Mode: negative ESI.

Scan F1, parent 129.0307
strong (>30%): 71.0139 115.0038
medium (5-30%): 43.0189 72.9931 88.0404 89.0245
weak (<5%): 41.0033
Ion formula C4H5N2O3-; adduct and structure open. Another ion of the same compound would help confirm this. Some main peaks are unassigned, so the spectrum may be mixed. The spectrum may be mixed. RT = 7.7 min Energy setting: 77.

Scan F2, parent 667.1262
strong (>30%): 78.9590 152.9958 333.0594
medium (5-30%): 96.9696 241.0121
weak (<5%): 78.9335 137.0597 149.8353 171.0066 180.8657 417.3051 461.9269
Ion formula probably C18H37O22P2-. RT = 7.8 min Energy setting: 77.
Assigned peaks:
  m/z 78.9590 O3P-
  m/z 96.9696 H2O4P-
  m/z 152.9958 C3H6O5P-
  m/z 171.0066 C3H8O6P-
  m/z 241.0121 C6H10O8P-
  m/z 333.0594 C9H18O11P-

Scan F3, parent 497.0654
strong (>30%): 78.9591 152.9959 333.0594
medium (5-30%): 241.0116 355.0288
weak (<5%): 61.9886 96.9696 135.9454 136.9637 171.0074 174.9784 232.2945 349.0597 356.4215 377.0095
Formula candidates: C15H23N4O9P2S- (87% of fragment height). RT = 7.8 min Energy setting: 77.

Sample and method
Organism or sample type: Mus musculus
Acquired on: Thermo orbitrap exploris 240
Study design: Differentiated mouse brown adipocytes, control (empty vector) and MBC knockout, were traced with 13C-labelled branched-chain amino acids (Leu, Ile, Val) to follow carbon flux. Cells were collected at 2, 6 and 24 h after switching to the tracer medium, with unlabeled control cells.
Genotype: control (empty vector)
Material: differentiated brown adipocytes
Treatment: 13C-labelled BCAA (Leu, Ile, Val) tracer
Time: 24 h
Run details: Cell
Data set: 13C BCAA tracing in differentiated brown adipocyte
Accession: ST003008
